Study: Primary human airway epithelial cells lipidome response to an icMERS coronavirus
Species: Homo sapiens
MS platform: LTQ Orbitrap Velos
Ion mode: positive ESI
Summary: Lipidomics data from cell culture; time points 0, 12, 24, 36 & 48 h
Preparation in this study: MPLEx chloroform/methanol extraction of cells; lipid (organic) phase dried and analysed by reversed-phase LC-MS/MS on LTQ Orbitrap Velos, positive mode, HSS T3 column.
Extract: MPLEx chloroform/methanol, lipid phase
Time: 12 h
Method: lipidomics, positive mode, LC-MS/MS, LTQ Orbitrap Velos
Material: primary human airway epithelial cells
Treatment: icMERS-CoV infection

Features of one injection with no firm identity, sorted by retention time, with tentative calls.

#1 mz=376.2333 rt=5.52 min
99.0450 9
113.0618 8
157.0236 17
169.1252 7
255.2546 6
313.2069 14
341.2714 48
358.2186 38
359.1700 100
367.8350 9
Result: Tentative composition C18H34NO7+. This spectrum alone may not be enough to confirm it. Much of the strong signal is not assigned to this ion.

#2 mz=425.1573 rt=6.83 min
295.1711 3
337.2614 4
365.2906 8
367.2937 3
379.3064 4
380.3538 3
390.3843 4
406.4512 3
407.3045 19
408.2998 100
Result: Tentative composition C22H26NaO7+.

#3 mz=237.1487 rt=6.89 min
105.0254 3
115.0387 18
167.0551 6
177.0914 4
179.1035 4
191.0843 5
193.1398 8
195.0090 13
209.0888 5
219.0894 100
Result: Ion formula C14H21O3+; adduct and structure open. A better scan would help confirm this. Much of the strong signal is not assigned to this ion.
